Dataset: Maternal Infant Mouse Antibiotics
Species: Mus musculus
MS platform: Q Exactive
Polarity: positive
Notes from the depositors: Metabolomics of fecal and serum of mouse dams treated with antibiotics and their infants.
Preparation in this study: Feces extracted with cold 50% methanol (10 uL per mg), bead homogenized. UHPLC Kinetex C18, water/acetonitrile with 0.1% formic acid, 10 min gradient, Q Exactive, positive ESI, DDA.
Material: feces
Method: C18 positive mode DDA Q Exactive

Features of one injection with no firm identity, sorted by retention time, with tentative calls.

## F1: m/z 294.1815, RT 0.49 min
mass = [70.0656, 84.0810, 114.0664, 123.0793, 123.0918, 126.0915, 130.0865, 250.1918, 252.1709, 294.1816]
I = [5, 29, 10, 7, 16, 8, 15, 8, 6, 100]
ann = ["C4H8N+", "C5H10N+", "C4H8N3O+", "C6H9N3+•", "C7H11N2+", "C7H12NO+", "C6H12NO2+", "C14H24N3O+ (CO2 lost)", "C13H22N3O2+ (C2H2O lost)", "C15H24N3O3+ precursor"]
-> Ion formula C15H24N3O3+; adduct and structure open. Class: Carboxylic acids and derivatives. A better scan would help confirm this.

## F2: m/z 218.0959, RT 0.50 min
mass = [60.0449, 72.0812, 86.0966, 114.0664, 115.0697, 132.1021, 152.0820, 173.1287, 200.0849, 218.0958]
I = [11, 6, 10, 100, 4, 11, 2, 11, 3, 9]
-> Formula candidates: C8H16N3O2S+, score 0.88. Top candidate: [M+H]+ of C8H15N3O2S. Under C8H16N3O2S+: peaks explained: 132.1021 C6H14NO2+, 114.0664 C4H8N3O+, 86.0966 C5H12N+, 72.0812 C4H10N+, 60.0449 C2H6NO+. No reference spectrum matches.

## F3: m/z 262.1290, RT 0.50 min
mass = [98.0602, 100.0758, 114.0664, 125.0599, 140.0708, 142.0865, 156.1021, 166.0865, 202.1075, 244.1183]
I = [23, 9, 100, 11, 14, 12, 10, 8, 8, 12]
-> Ion formula probably C11H20NO6+.

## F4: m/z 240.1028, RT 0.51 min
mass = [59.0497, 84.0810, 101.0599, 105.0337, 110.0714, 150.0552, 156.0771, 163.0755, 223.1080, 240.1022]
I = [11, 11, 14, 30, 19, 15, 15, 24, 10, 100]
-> Ion formula probably C15H14NO2+. A better scan would help confirm this.

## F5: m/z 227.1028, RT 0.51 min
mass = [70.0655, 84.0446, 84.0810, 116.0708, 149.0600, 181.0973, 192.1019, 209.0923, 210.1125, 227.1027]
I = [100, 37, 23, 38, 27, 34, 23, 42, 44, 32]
ann = ["C4H8N+", "C4H6NO+", "C5H10N+", "C5H10NO2+", "C9H9O2+ (CH6N2O2 lost)", "C9H13N2O2+ (CH2O2 lost)", "", "C10H13N2O3+ (H2O lost)", "", "C10H15N2O4+ precursor"]
-> [M+H]+ of C10H14N2O4; a weak lead is Cyclo(Pro-Glu), O=C(O)CCC1NC(=O)C2CCCN2C1=O or something close to it. Class: Carboxylic acids and derivatives.
Structure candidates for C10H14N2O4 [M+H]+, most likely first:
Cyclo(Pro-Glu), O=C(O)CCC1NC(=O)C2CCCN2C1=O: 0.69
other: 0.31

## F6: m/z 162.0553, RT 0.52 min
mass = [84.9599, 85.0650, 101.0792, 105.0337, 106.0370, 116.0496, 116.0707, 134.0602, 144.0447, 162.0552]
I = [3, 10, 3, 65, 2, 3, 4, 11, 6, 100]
ann = ["", "", "", "C7H5O+ (C2H3NO lost)", "", "C8H6N+ (CH2O2 lost)", "", "C8H8NO+ (CO lost)", "C9H6NO+ (H2O lost)", "C9H8NO2+ precursor"]
-> Ion formula C9H8NO2+; adduct and structure open. A better scan would help confirm this.
Structure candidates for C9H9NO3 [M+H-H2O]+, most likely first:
Hippuric acid, O=C(O)CNC(=O)c1ccccc1: 0.30
other: 0.70

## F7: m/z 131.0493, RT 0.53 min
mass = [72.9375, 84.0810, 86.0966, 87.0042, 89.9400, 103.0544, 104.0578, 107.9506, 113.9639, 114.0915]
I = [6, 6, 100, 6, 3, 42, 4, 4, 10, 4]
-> Neutral losses: CO to 103.0544. By mass alone: 103.0544 C8H7+, 84.0810 C5H10N+. No confident formula. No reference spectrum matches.

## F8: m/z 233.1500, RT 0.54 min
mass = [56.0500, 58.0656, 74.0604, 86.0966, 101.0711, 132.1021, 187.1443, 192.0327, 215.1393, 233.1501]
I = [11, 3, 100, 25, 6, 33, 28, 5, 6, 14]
ann = ["C3H6N+", "", "C3H8NO+", "C5H12N+", "C4H9N2O+", "C6H14NO2+", "C9H19N2O2+ (CH2O2 lost)", "", "C10H19N2O3+ (H2O lost)", "C10H21N2O4+ precursor"]
-> Likely formula C10H20N2O4 ([M+H]+, ion C10H21N2O4+). Class: Carboxylic acids and derivatives.
Structure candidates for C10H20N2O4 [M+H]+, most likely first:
Threonylleucine, CC(C)CC(NC(=O)C(N)C(C)O)C(=O)O: 0.30
Thr-Ile, CCC(C)C(NC(=O)C(N)C(C)O)C(=O)O: 0.10
other: 0.60

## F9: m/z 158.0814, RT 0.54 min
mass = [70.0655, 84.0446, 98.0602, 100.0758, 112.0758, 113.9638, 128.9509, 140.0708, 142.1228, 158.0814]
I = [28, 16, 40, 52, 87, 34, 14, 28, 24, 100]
ann = ["C4H8N+ (C3H4O3 lost)", "C4H6NO+ (C3H6O2 lost)", "C5H8NO+ (C2H4O2 lost)", "C5H10NO+ (C2H2O2 lost)", "C6H10NO+ (CH2O2 lost)", "", "", "C7H10NO2+ (H2O lost)", "", "C7H12NO3+ precursor"]
-> Likely formula C7H11NO3 ([M+H]+, ion C7H12NO3+).
Structure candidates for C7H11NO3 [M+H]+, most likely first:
N-acetylproline, CC(=O)N1CCCC1C(=O)O: 0.14
other: 0.86

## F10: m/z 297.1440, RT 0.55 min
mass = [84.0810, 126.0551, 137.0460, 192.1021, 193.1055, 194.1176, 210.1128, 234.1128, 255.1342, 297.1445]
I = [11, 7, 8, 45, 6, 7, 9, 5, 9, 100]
ann = ["C5H10N+", "C6H8NO2+", "", "C11H14NO2+", "", "C11H16NO2+", "C11H16NO3+ (C3H5NO2 lost)", "C13H16NO3+ (CH5NO2 lost)", "C12H19N2O4+ (C2H2O lost)", "C14H21N2O5+ precursor"]
-> Ion formula probably C14H21N2O5+. This ion alone may not settle the call.

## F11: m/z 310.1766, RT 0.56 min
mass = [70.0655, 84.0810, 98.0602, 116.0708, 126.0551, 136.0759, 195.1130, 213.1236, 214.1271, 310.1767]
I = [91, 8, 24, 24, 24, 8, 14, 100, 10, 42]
ann = ["C4H8N+", "C5H10N+", "C5H8NO+", "C5H10NO2+", "C6H8NO2+", "C8H10NO+", "C10H15N2O2+", "C10H17N2O3+ (C5H7NO lost)", "", "C15H24N3O4+ precursor"]
-> Likely Pro-Pro-Pro, O=C(O)C1CCCN1C(=O)C1CCCN1C(=O)C1CCCN1 or a close isomer (C15H23N3O4, [M+H]+). Class: Polypeptides.
Structure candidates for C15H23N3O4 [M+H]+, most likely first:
Pro-Pro-Pro, O=C(O)C1CCCN1C(=O)C1CCCN1C(=O)C1CCCN1: 0.77
other: 0.23

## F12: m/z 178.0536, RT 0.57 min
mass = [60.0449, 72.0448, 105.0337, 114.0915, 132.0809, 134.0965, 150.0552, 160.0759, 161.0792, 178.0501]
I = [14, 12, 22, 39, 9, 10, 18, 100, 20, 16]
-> Likely formula C6H11NO3S ([M+H]+, ion C6H12NO3S+). Much of the strong signal is not assigned to this ion.

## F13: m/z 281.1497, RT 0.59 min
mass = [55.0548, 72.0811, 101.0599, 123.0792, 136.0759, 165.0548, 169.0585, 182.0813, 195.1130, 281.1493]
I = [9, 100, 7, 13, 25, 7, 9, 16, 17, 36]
ann = ["C4H7+", "C4H10N+", "C5H9O2+", "", "C8H10NO+", "C9H9O3+", "", "C9H12NO3+ (C5H9NO lost)", "C10H15N2O2+ (C4H6O2 lost)", "C14H21N2O4+ precursor"]
-> Likely Val-Tyr, CC(C)C(N)C(=O)NC(Cc1ccc(O)cc1)C(=O)O or a close isomer (C14H20N2O4, [M+H]+). Class: Carboxylic acids and derivatives.
Structure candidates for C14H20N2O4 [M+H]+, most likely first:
Val-Tyr, CC(C)C(N)C(=O)NC(Cc1ccc(O)cc1)C(=O)O: 0.71
other: 0.29

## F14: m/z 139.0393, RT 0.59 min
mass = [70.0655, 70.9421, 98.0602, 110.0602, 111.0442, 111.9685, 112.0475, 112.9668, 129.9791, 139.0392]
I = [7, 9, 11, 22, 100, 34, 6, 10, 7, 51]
ann = ["", "", "", "", "C6H7O2+ (CO lost)", "", "", "", "", "C7H7O3+ precursor"]
-> Likely formula C7H6O3 ([M+H]+, ion C7H7O3+).
Structure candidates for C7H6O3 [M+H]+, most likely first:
COC1=CC(=O)C=CC1=O: 0.11
4-methoxycyclohexa-3,5-diene-1,2-dione, COC1=CC(=O)C(=O)C=C1: 0.10
2,5-Dihydroxybenzaldehyde, O=Cc1cc(O)ccc1O: 0.05
2-hydroxy-5-methylcyclohexa-2,5-diene-1,4-dione, CC1=CC(=O)C(O)=CC1=O: 0.05
other: 0.69

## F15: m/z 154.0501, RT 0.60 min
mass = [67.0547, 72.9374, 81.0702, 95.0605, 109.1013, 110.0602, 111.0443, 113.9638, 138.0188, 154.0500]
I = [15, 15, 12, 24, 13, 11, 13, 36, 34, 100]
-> Ion formula probably C7H8NO3+.

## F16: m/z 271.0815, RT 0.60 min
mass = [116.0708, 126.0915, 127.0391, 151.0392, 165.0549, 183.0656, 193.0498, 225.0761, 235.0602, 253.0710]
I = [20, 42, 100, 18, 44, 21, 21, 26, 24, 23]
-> Neutral losses: H2O to 253.0710, 2 H2O to 235.0602, CH2O2 to 225.0761. By mass alone: 127.0391 C6H7O3+, 116.0708 C5H10NO2+. No confident formula. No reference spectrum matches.

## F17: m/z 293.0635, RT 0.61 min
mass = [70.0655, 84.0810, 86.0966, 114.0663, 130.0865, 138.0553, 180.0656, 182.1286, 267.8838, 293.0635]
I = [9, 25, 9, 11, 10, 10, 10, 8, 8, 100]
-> By mass alone: 138.0553 C7H8NO2+, 130.0865 C6H12NO2+, 114.0663 C4H8N3O+, 86.0966 C5H12N+, 84.0810 C5H10N+, 70.0655 C4H8N+. Possible markers: 86.0966 (leucine or isoleucine immonium), 84.0810 (lysine or pipecolate immonium), 70.0655 (proline immonium). No confident formula. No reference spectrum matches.

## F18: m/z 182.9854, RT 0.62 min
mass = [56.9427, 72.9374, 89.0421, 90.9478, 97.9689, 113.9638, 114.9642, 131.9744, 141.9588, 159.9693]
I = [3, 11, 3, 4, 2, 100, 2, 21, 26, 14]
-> Likely inorganic or metal-containing ion.

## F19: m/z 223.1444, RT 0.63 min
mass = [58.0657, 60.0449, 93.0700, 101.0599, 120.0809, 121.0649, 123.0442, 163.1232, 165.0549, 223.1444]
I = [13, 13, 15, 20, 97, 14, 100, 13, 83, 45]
ann = ["C3H8N+", "C2H6NO+", "C7H9+", "C5H9O2+", "C8H10N+", "C8H9O+", "C7H7O2+", "C10H15N2+ (C2H4O2 lost)", "", "C12H19N2O2+ precursor"]
-> Ion formula probably C12H19N2O2+.

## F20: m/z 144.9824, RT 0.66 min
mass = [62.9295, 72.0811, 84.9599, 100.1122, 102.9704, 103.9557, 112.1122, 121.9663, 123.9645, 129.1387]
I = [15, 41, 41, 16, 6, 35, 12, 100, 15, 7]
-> Likely inorganic or metal-containing ion.

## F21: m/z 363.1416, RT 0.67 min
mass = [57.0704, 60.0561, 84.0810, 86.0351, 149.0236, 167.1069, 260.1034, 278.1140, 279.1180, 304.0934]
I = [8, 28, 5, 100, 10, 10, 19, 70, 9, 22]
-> By mass alone: 167.1069 C10H15O2+, 57.0704 C4H9+. No confident formula. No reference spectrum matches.

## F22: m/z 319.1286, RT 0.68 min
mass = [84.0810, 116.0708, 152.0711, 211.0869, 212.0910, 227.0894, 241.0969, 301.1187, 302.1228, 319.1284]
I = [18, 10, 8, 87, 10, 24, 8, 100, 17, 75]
ann = ["C5H10N+", "C5H10NO2+", "C8H10NO2+", "C13H11N2O+", "", "", "C14H13N2O2+ (C2H6O3 lost)", "C16H17N2O4+ (H2O lost)", "", "C16H19N2O5+ precursor"]
-> Likely formula C16H18N2O5 ([M+H]+, ion C16H19N2O5+).
Structure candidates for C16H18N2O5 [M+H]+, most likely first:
1-(9H-pyrido[3,4-b]indol-1-yl)pentane-1,2,3,4,5-pentol, OCC(O)C(O)C(O)C(O)c1nccc2c1[nH]c1ccccc12 (in silico): 0.11
OCc1cc2c([nH]c3ccccc32)c(C(O)C(O)C(O)CO)n1: 0.06
1-(1H-perimidin-2-yl)pentane-1,2,3,4,5-pentol, OCC(O)C(O)C(O)C(O)C1=Nc2cccc3cccc(c23)N1: 0.04
other: 0.79

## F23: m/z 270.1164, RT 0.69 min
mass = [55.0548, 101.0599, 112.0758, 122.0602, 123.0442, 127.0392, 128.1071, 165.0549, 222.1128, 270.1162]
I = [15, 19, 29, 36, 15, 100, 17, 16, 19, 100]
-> Neutral losses: CH4S to 222.1128. Formula candidates: C13H20NO3S+, score 0.80. Top candidate: [M+H]+ of C13H19NO3S. Under C13H20NO3S+: peaks explained: 222.1128 C12H16NO3+, 165.0549 C9H9O3+, 128.1071 C7H14NO+, 127.0392 C6H7O3+, 123.0442 C7H7O2+, 122.0602 C7H8NO+, 112.0758 C6H10NO+, 101.0599 C5H9O2+, 55.0548 C4H7+. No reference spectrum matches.

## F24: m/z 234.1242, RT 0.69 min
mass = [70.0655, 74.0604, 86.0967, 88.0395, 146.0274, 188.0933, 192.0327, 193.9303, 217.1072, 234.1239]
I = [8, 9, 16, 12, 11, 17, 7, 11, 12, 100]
ann = ["C4H8N+", "C3H8NO+", "C5H12N+", "C3H6NO2+", "", "", "", "", "", "C12H16N3O2+ precursor"]
-> Likely formula C12H15N3O2 ([M+H]+, ion C12H16N3O2+). A better scan would help confirm this.

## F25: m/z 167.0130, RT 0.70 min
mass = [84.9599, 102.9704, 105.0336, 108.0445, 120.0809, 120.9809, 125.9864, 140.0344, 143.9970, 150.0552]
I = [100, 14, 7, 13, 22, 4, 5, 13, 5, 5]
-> Probably not a sample metabolite as such: calcium adduct ion, CaC5H7N2O2+.

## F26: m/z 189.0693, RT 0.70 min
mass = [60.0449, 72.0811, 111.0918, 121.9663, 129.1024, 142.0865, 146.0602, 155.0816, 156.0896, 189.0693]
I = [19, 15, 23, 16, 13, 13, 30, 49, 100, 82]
ann = ["C2H6NO+", "C4H10N+", "C6H11N2+ (CH2O2S lost)", "", "C6H13N2O+ (COS lost)", "C7H12NO2+ (HNS lost)", "", "C7H11N2O2+ (H2S lost)", "", "C7H13N2O2S+ precursor"]
-> Ion formula probably C7H13N2O2S+. May be an in-source fragment.

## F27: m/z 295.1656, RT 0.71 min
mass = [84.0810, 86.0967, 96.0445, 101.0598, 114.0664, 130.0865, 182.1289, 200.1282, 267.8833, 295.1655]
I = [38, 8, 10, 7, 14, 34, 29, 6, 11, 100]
ann = ["C5H10N+", "C5H12N+", "C5H6NO+", "C5H9O2+", "", "C6H12NO2+", "", "C10H18NO3+ (C5H5NO lost)", "", "C15H23N2O4+ precursor"]
-> Ion formula probably C15H23N2O4+. A better scan would help confirm this.

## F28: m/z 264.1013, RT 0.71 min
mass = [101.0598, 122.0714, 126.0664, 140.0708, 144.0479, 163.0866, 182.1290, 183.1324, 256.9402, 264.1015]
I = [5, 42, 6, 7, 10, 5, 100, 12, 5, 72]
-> By mass alone: 140.0708 C7H10NO2+, 126.0664 C5H8N3O+, 122.0714 C6H8N3+. Formula candidates: C9H18N3O4S+, score 0.37. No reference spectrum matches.

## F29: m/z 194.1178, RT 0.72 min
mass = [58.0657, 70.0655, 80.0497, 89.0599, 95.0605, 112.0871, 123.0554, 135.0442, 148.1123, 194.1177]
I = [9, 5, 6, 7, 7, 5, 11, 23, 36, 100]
ann = ["C3H8N+", "C4H8N+", "C5H6N+", "", "", "", "", "C8H7O2+ (C3H9N lost)", "C10H14N+ (CH2O2 lost)", "C11H16NO2+ precursor"]
-> Likely formula C11H15NO2 ([M+H]+, ion C11H16NO2+).
Structure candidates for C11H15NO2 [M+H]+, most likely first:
2-phenyl-2-(propylamino)acetic acid, CCCNC(C(=O)O)c1ccccc1: 0.10
other: 0.90

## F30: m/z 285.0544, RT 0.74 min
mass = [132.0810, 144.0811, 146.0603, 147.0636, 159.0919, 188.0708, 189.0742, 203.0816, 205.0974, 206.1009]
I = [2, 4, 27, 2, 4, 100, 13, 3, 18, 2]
ann = ["", "C10H10N+", "C9H8NO+", "", "", "C11H10NO2+ (*C(Cc1c[nH]c2ccccc12)C(=O)O)", "", "", "C11H13N2O2+ (*NC(Cc1c[nH]c2ccccc12)C(=O)O)", ""]
-> Likely 3-(1H-indol-3-yl)-2-(sulfoamino)propanoic acid, O=C(O)C(Cc1c[nH]c2ccccc12)NS(=O)(=O)O (C11H12N2O5S, [M+H]+).
Structure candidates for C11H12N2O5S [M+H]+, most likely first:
3-(1H-indol-3-yl)-2-(sulfoamino)propanoic acid, O=C(O)C(Cc1c[nH]c2ccccc12)NS(=O)(=O)O: 0.71
other: 0.29

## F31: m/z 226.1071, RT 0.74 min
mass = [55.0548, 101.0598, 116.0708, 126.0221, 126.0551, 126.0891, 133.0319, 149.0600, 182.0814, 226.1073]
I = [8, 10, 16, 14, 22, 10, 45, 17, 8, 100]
ann = ["C4H7+", "C5H9O2+", "C5H10NO2+", "", "C6H8NO2+", "", "", "C9H9O2+ (C2H7NO2 lost)", "C9H12NO3+ (C2H4O lost)", "C11H16NO4+ precursor"]
-> Ion formula probably C11H16NO4+. A better scan would help confirm this.

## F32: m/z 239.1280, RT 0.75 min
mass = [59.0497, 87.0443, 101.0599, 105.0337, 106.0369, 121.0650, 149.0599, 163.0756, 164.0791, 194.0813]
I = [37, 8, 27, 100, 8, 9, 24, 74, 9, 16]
ann = ["C3H7O+", "C4H7O2+", "C5H9O2+", "C7H5O+", "", "C8H9O+", "C9H9O2+ (C4H10O2 lost)", "C10H11O2+ (C3H8O2 lost)", "", ""]
-> Ion formula probably C13H19O4+.

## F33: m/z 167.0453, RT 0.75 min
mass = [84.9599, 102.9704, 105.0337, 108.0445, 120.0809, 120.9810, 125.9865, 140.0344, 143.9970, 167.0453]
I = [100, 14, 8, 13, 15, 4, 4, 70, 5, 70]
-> Likely formula C7H6N2O3 ([M+H]+, ion C7H7N2O3+).

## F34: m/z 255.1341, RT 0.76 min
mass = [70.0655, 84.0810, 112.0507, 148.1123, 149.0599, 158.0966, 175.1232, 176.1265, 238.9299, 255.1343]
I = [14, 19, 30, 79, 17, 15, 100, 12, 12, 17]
ann = ["C4H8N+", "C5H10N+", "", "C10H14N+", "C9H9O2+", "C11H12N+ (CH7NO4 lost)", "C11H15N2+ (CH4O4 lost)", "", "", "C12H19N2O4+ precursor"]
-> Likely pyrraline, NC(CCCCn1c(C=O)ccc1CO)C(=O)O or a close isomer (C12H18N2O4, [M+H]+). Class: Carboxylic acids and derivatives.
Structure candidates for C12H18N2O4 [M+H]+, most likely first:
pyrraline, NC(CCCCn1c(C=O)ccc1CO)C(=O)O: 0.48
other: 0.52
